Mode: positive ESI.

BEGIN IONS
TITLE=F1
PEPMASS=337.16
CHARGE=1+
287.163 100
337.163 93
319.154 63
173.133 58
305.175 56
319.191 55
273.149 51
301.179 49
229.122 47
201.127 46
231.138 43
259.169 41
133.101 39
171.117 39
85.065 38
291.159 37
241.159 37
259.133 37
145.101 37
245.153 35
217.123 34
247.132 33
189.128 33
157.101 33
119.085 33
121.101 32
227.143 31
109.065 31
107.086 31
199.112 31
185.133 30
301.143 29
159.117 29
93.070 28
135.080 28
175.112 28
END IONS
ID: Reads as calcium adduct ion (CaC13H31NO4S+). tR 7.1 min.

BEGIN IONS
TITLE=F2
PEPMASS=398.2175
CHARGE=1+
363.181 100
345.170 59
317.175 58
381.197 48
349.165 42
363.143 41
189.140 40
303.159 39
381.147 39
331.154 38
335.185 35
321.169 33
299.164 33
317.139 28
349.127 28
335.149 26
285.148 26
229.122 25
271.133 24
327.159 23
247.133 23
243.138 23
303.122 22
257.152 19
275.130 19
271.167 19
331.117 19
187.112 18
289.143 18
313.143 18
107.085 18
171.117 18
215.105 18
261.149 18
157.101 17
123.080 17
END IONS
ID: By mass alone: 171.117 C13H15+, 157.101 C12H13+, 123.080 C8H11O+, 107.085 C8H11+. No confident formula. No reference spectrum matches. tR 7.1 min.

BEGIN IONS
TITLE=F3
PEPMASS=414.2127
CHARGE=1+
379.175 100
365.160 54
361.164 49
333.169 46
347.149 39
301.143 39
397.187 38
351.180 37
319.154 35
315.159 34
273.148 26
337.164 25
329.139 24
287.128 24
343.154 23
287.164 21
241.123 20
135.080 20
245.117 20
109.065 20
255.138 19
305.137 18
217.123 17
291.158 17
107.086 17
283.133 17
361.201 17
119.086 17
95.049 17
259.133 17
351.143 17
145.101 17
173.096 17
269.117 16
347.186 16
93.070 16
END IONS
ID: By mass alone: 145.101 C11H13+, 135.080 C9H11O+, 119.086 C9H11+, 109.065 C7H9O+, 107.086 C8H11+, 95.049 C6H7O+, 93.070 C7H9+. No confident formula. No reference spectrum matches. tR 7.1 min.

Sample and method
Source given for the study: environmental samples
MS platform: Q Exactive
Setting: coral reef, Moorea
Extract: solid-phase extraction (PPL)
Material: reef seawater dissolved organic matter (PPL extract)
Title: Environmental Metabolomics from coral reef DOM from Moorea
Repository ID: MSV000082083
